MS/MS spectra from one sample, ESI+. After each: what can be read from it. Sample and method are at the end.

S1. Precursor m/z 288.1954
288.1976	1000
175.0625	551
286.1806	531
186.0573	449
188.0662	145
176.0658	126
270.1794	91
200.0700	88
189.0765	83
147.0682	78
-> The ion is C18H26NO2+. Observed at 8.3 min.

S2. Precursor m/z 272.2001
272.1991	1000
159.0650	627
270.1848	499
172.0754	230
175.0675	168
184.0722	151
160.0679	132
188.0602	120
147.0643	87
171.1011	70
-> Best ion formula, uncertain: C18H26NO+. A better scan would help confirm this. Observed at 8.3 min.

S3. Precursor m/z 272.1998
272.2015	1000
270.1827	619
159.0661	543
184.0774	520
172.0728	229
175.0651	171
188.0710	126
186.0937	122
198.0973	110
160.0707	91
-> Best ion formula, uncertain: C18H26NO+. A better scan would help confirm this. Observed at 8.5 min.

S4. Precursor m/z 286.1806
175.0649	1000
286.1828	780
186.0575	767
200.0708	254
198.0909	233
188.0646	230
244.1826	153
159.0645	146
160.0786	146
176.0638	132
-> Best ion formula, uncertain: C18H24NO2+. Much of the strong signal is not assigned to this ion. Observed at 8.6 min.

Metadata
Species: Pseudomonas aeruginosa
Instrument: microTOF LC
Sample: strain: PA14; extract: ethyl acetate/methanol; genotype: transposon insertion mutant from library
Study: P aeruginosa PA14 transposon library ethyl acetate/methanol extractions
